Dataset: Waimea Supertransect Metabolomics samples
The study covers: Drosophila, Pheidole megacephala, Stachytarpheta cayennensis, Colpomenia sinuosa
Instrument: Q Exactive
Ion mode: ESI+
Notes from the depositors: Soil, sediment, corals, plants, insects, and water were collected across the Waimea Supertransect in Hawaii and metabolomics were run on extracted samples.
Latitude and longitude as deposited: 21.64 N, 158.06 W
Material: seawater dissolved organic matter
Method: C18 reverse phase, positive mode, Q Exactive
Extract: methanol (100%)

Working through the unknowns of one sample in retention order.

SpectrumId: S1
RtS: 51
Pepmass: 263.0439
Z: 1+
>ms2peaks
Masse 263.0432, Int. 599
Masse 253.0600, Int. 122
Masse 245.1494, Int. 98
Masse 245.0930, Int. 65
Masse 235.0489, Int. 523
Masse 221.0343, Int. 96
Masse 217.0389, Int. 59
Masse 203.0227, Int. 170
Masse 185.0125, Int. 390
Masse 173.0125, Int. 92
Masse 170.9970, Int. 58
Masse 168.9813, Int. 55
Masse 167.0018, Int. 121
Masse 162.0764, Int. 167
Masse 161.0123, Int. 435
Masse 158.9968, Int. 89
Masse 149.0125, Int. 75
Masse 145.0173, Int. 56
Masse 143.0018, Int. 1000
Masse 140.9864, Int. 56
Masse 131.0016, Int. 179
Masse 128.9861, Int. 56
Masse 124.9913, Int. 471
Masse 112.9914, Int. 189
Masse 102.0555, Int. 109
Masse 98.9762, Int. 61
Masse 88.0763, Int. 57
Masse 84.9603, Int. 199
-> Probably not a sample metabolite as such: calcium adduct ion, CaC8H15O7+. Estimated probability 0.76.

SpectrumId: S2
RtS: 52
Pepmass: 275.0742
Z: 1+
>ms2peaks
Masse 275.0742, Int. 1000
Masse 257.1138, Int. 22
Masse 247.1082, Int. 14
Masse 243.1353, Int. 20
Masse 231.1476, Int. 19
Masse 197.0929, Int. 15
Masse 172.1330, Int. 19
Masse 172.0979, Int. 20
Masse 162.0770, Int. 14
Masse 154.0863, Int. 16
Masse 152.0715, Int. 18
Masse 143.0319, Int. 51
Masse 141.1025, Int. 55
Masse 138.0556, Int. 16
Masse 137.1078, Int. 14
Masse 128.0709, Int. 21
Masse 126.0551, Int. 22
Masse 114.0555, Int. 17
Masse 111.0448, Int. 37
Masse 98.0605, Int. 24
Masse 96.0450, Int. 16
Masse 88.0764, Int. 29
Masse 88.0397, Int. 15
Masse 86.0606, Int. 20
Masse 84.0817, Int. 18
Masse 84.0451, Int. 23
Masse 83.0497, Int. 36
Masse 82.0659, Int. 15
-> Precursor loses C5H8O4 to 143.0319. Small ions: 152.0715 C8H10NO2+, 114.0555 C5H8NO2+, 111.0448 C6H7O2+, 96.0450 C5H6NO+, 88.0764 C4H10NO+, 88.0397 C3H6NO2+, 86.0606 C4H8NO+, 84.0817 C5H10N+, 84.0451 C4H6NO+, 83.0497 C5H7O+, 82.0659 C5H8N+.

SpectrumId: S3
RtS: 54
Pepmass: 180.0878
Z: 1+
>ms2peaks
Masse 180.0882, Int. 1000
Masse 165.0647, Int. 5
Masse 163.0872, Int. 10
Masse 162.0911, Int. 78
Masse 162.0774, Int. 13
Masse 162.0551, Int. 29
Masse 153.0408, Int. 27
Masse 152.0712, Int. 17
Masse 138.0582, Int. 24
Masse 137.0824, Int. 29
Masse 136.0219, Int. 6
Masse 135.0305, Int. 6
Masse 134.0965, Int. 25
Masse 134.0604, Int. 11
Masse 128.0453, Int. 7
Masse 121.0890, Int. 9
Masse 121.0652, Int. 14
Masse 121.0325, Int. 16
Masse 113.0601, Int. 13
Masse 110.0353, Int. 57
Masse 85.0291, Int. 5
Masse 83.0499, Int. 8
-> Likely formula C7H9N5O ([M+H]+, ion C7H10N5O+).

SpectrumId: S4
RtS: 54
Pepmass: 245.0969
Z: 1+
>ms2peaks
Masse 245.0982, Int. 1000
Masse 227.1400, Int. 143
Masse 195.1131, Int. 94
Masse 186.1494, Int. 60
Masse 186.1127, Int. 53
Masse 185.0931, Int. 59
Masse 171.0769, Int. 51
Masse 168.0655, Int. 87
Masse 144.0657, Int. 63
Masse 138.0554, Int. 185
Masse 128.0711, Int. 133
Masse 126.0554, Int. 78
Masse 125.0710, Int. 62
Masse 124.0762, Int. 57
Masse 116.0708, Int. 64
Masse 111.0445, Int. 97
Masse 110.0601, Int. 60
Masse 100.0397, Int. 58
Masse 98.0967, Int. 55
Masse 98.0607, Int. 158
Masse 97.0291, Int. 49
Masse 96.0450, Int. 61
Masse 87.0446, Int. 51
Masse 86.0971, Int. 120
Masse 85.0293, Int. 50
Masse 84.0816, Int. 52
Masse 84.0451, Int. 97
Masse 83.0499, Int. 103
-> Small ions: 171.0769 C7H11N2O3+, 144.0657 C6H10NO3+, 116.0708 C5H10NO2+, 100.0397 C4H6NO2+, 98.0967 C6H12N+, 98.0607 C5H8NO+, 97.0291 C5H5O2+, 96.0450 C5H6NO+, 87.0446 C4H7O2+, 86.0971 C5H12N+, 85.0293 C4H5O2+, 84.0816 C5H10N+, 84.0451 C4H6NO+, 83.0499 C5H7O+.

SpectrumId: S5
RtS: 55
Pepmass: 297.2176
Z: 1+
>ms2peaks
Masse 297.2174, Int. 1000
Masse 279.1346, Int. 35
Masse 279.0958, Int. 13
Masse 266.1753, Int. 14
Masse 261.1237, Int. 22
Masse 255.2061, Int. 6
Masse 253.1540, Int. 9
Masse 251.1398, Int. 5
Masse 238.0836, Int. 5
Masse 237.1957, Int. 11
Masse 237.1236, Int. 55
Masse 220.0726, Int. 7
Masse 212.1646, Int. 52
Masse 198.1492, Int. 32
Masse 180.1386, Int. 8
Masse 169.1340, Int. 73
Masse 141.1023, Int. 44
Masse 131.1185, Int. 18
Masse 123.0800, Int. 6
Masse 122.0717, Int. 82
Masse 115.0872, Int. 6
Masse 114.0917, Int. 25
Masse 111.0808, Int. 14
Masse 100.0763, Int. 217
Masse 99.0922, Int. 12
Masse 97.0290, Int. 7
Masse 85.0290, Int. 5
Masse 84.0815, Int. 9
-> Small ions: 131.1185 C6H15N2O+, 100.0763 C5H10NO+, 99.0922 C5H11N2+.

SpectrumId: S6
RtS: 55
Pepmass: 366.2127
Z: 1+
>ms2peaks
Masse 366.2132, Int. 1000 [C16H32NO8+ (precursor)]
Masse 204.0878, Int. 18 [C8H14NO5+ (loss of C8H18O3)]
Masse 188.1287, Int. 28 [C9H18NO3+ (loss of C7H14O5)]
Masse 186.0766, Int. 34 [C8H12NO4+ (loss of C8H20O4)]
Masse 176.0921, Int. 23 [C7H14NO4+ (loss of C9H18O4)]
Masse 174.1126, Int. 39 [C8H16NO3+ (loss of C8H16O5)]
Masse 160.0971, Int. 26 [C7H14NO3+]
Masse 157.0497, Int. 69 [C7H9O4+]
Masse 144.0659, Int. 27 [C6H10NO3+]
Masse 138.0554, Int. 38 [C7H8NO2+]
Masse 130.0867, Int. 27 [C6H12NO2+]
Masse 129.0549, Int. 81 [C6H9O3+]
Masse 126.0554, Int. 42 [C6H8NO2+]
Masse 125.0602, Int. 16 [C7H9O2+]
Masse 120.0660, Int. 18 [C4H10NO3+]
Masse 113.0601, Int. 49 [C6H9O2+]
Masse 112.0760, Int. 22 [C6H10NO+]
Masse 111.0445, Int. 129 [C6H7O2+]
Masse 110.0606, Int. 17 [C6H8NO+]
Masse 101.0603, Int. 54 [C5H9O2+]
Masse 100.0764, Int. 19 [C5H10NO+]
Masse 99.0446, Int. 30 [C5H7O2+]
Masse 98.0607, Int. 21 [C5H8NO+]
Masse 88.0763, Int. 19 [C4H10NO+]
Masse 85.0291, Int. 138 [C4H5O2+]
Masse 84.0451, Int. 20 [C4H6NO+]
Masse 83.0498, Int. 201 [C5H7O+]
Masse 75.0448, Int. 82 [C3H7O2+]
-> Ion formula probably C16H32NO8+. Estimated probability 0.88.

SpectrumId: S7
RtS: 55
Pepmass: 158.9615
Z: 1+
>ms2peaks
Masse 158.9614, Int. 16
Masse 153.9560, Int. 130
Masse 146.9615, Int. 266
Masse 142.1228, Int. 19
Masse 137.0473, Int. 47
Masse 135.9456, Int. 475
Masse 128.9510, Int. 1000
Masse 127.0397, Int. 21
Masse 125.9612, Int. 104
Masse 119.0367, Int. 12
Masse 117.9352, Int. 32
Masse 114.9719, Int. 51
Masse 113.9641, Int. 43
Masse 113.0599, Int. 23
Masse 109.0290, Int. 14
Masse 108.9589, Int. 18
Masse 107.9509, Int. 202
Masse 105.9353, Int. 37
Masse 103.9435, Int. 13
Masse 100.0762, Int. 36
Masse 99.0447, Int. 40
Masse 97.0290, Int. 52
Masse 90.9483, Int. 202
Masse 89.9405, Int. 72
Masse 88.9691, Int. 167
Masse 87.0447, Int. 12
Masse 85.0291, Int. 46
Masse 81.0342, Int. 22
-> Likely inorganic or metal-containing ion. Estimated probability 0.80.

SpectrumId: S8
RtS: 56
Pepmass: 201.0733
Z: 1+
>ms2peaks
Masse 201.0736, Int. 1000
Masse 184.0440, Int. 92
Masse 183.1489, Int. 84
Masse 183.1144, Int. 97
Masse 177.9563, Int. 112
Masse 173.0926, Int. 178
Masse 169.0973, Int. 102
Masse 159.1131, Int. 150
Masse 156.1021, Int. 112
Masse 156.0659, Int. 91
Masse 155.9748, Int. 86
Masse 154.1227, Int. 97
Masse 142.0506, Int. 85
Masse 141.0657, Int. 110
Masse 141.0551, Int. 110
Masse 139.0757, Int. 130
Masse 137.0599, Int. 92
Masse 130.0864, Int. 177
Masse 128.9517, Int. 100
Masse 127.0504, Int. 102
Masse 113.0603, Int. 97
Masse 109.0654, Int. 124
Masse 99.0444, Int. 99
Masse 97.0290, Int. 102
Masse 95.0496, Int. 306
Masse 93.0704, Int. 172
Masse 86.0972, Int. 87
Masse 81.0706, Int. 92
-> Likely inorganic or metal-containing ion. This scan alone may not settle the call. Estimated probability 0.78.

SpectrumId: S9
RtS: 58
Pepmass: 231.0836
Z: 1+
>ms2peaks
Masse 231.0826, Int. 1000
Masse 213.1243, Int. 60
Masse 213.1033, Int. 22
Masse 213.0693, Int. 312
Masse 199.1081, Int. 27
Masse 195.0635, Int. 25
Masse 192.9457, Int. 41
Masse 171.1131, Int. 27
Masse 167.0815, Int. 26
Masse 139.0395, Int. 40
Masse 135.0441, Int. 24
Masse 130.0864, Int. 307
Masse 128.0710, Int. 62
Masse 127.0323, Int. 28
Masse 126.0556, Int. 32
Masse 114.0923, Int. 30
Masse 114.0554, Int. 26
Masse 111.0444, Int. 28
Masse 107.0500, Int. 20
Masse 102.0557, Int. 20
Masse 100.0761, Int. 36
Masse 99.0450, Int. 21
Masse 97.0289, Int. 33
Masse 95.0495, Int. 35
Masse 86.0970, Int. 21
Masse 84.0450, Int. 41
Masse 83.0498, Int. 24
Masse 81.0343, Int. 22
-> Small ions: 107.0500 C7H7O+, 81.0343 C5H5O+.

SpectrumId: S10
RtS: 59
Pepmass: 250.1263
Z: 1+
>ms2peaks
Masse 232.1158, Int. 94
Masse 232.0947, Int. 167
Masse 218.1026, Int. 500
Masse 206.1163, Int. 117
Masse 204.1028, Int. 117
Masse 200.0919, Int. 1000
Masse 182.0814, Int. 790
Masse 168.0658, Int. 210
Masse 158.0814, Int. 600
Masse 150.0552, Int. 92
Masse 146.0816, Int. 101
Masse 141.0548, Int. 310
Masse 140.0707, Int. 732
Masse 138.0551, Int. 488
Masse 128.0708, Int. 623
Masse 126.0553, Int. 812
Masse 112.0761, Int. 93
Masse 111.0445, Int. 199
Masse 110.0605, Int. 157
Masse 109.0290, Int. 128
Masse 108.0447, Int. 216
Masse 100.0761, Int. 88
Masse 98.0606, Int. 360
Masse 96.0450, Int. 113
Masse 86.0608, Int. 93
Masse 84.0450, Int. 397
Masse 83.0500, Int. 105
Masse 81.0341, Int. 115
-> Small ions: 98.0606 C5H8NO+, 96.0450 C5H6NO+, 86.0608 C4H8NO+, 84.0450 C4H6NO+, 83.0500 C5H7O+, 81.0341 C5H5O+.

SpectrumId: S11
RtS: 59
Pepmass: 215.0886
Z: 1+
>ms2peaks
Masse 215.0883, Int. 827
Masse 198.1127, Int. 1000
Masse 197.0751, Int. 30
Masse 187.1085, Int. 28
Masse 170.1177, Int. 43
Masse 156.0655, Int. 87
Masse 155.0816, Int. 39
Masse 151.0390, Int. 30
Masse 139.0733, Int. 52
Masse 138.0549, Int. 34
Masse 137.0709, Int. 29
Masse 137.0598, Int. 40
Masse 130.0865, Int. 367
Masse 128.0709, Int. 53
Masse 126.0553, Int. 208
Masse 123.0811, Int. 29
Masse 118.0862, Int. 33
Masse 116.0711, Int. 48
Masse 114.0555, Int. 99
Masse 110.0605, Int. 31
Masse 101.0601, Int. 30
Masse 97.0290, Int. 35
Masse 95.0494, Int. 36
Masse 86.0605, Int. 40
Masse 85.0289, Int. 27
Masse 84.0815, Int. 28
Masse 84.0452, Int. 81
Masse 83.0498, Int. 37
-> No annotation.

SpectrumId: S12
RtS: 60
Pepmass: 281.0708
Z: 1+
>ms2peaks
Masse 281.0710, Int. 1000 [C11H13N4O3S+ (precursor)]
Masse 264.0964, Int. 14
Masse 263.1392, Int. 90
Masse 263.1036, Int. 101
Masse 263.0437, Int. 17
Masse 263.0187, Int. 18
Masse 253.1665, Int. 58
Masse 249.1345, Int. 19
Masse 245.1292, Int. 54
Masse 245.0936, Int. 17
Masse 237.0806, Int. 102 [C10H13N4OS+ (loss of CO2)]
Masse 235.1082, Int. 39
Masse 222.0882, Int. 15
Masse 221.0931, Int. 17
Masse 219.1141, Int. 16
Masse 217.0973, Int. 22
Masse 207.1155, Int. 11
Masse 139.0392, Int. 11
Masse 134.0964, Int. 29 [C9H12N+ (loss of C2HN3O3S)]
Masse 130.0865, Int. 13
Masse 124.0874, Int. 23
Masse 123.0794, Int. 634 [C6H9N3+•]
Masse 122.0716, Int. 378 [C6H8N3+ (loss of C5H5NO3S)]
Masse 111.0443, Int. 15
Masse 110.0721, Int. 11
Masse 84.0820, Int. 11
Masse 82.0533, Int. 25
Masse 81.0454, Int. 100 [C4H5N2+]
-> Ion formula probably C11H13N4O3S+. Estimated probability 0.90.

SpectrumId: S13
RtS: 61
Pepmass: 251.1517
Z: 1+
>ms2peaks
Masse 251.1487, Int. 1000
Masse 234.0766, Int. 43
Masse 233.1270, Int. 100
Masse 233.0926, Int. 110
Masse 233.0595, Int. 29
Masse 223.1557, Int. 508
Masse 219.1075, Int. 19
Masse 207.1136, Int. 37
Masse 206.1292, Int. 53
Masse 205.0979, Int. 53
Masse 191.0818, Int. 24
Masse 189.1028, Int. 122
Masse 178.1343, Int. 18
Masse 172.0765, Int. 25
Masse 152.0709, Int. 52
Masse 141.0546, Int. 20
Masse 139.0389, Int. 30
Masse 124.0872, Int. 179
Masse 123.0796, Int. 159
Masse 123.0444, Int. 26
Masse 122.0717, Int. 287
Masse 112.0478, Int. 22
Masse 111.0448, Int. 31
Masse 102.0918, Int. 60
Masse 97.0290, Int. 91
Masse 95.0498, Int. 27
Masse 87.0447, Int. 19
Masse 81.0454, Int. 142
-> Small ions: 124.0872 C6H10N3+, 122.0717 C6H8N3+, 81.0454 C4H5N2+.

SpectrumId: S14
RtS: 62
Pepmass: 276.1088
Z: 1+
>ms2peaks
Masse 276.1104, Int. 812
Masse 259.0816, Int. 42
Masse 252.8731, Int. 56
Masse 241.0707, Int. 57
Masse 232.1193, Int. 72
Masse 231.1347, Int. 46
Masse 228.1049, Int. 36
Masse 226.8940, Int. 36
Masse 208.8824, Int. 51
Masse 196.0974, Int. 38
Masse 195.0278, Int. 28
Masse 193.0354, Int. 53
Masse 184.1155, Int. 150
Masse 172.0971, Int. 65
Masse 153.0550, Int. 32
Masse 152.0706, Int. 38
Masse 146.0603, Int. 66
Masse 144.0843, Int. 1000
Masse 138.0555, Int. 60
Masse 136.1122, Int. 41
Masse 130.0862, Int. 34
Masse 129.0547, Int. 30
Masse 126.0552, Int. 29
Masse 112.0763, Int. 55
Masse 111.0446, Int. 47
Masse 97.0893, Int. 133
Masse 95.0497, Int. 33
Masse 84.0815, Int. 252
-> Formula candidates: C12H22NO2S2+ (score 0.45, explains 70%). Small ions: 112.0763 C6H10NO+, 84.0815 C5H10N+.

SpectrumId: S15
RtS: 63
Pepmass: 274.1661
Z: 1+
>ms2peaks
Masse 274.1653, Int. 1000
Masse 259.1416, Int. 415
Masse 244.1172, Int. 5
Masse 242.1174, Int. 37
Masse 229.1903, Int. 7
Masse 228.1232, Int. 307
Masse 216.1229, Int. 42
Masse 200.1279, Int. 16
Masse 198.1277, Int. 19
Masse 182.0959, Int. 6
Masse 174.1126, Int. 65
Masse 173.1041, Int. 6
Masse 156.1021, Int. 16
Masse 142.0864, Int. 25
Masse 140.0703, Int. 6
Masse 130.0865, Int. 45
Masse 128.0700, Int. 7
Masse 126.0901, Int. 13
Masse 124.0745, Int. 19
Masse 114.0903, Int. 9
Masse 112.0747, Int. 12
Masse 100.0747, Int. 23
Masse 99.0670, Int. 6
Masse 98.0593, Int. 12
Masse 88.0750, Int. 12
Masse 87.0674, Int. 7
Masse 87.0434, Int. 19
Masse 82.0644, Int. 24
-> Formula candidates: C13H24NO5+ (score 0.20, explains 59%).

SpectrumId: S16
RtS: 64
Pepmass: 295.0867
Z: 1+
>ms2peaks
Masse 295.0867, Int. 1000 [C12H15N4O3S+ (precursor)]
Masse 277.1528, Int. 23
Masse 277.1189, Int. 268
Masse 277.0835, Int. 44
Masse 267.8820, Int. 19
Masse 263.1093, Int. 15
Masse 259.1085, Int. 60
Masse 251.1385, Int. 21
Masse 251.0998, Int. 35
Masse 249.1243, Int. 42
Masse 235.1089, Int. 17
Masse 233.1287, Int. 36
Masse 233.0931, Int. 21
Masse 231.1135, Int. 40
Masse 218.1024, Int. 21
Masse 168.0659, Int. 32
Masse 138.0551, Int. 73 [C7H8NO2+ (loss of C5H7N3OS)]
Masse 137.0950, Int. 61
Masse 126.0552, Int. 73 [C6H8NO2+ (loss of C6H7N3OS)]
Masse 123.0794, Int. 854 [C6H9N3+•]
Masse 122.0716, Int. 271 [C6H8N3+ (loss of C6H7NO3S)]
Masse 120.0811, Int. 29
Masse 100.0766, Int. 16
Masse 97.0291, Int. 14
Masse 87.0444, Int. 14
Masse 85.0293, Int. 18
Masse 82.0532, Int. 28
Masse 81.0455, Int. 84 [C4H5N2+]
-> Ion formula probably C12H15N4O3S+. Estimated probability 0.73.
Candidates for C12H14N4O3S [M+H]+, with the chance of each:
  Cc1ncc(Cn2c(C)c(CC(=O)O)sc2=O)c(N)n1 (in silico) (0.14)
  Cc1ncc(C[n+]2csc(C(O)C(=O)[O-])c2C)c(N)n1 (in silico) (0.03)
  other (0.83)

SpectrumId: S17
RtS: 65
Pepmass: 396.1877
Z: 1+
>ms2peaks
Masse 315.9338, Int. 15
Masse 295.9776, Int. 16
Masse 218.1025, Int. 282 [C9H16NO5+ (loss of C7H14O5)]
Masse 204.0860, Int. 25
Masse 200.0913, Int. 23
Masse 186.0764, Int. 358 [C8H12NO4+]
Masse 176.0936, Int. 17
Masse 170.0820, Int. 17
Masse 168.0656, Int. 306 [C8H10NO3+]
Masse 160.0974, Int. 23
Masse 156.0655, Int. 18
Masse 144.0659, Int. 201 [C6H10NO3+]
Masse 141.0557, Int. 18
Masse 140.0709, Int. 42 [C7H10NO2+]
Masse 138.0552, Int. 1000 [C7H8NO2+]
Masse 129.0548, Int. 22
Masse 127.0394, Int. 21
Masse 126.0553, Int. 246 [C6H8NO2+]
Masse 111.0446, Int. 39
Masse 110.0606, Int. 86 [C6H8NO+]
Masse 109.0289, Int. 17
Masse 98.0606, Int. 65 [C5H8NO+]
Masse 97.0290, Int. 25
Masse 96.0451, Int. 55 [C5H6NO+]
Masse 85.0291, Int. 28
Masse 84.0450, Int. 49 [C4H6NO+]
-> [M+H]+ of C16H29NO10; a weak lead is COC1OC(C)C(OC2OC(CO)C(O)C(OC)C2NC(C)=O)C(O)C1O or something close to it. Likely class: Organooxygen compounds. Estimated probability 0.50.

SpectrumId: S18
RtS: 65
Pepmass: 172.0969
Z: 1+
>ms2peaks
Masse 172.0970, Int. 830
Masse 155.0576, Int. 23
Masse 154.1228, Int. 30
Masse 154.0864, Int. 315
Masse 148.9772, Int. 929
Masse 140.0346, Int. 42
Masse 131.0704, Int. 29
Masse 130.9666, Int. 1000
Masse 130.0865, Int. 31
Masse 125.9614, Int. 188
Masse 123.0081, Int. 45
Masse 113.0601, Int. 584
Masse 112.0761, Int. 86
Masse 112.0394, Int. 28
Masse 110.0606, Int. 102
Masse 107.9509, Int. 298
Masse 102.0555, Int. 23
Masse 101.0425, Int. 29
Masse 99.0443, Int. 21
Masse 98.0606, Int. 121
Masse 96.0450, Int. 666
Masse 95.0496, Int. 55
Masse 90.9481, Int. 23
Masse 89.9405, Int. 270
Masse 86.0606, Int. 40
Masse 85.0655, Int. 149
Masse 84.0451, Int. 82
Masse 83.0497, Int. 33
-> Ion formula probably C8H14NO3+.

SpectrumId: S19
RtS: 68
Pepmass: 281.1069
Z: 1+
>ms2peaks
Masse 281.1076, Int. 1000 [C12H17N4O2S+ (precursor)]
Masse 263.1393, Int. 53
Masse 263.1030, Int. 47
Masse 263.0178, Int. 7
Masse 249.0874, Int. 10
Masse 245.1287, Int. 51
Masse 245.0923, Int. 17
Masse 245.0080, Int. 8
Masse 235.1083, Int. 14
Masse 181.0614, Int. 11
Masse 165.0772, Int. 88 [C7H9N4O+ (loss of C5H8OS)]
Masse 160.0424, Int. 10
Masse 126.0916, Int. 67 [C7H12NO+ (loss of C5H5N3OS)]
Masse 123.0794, Int. 728 [C6H9N3+•]
Masse 122.0716, Int. 250 [C6H8N3+ (loss of C6H9NO2S)]
Masse 98.0606, Int. 15
Masse 82.0532, Int. 11
Masse 81.0454, Int. 55 [C4H5N2+]
-> Tentatively Cc1ncc(Cn2c(C)c(CCO)sc2=O)c(N)n1 (C12H16N4O2S, [M+H]+). Estimated probability 0.64.
Candidates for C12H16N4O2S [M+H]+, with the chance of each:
  Cc1ncc(Cn2c(C)c(CCO)sc2=O)c(N)n1 (0.64)
  other (0.36)
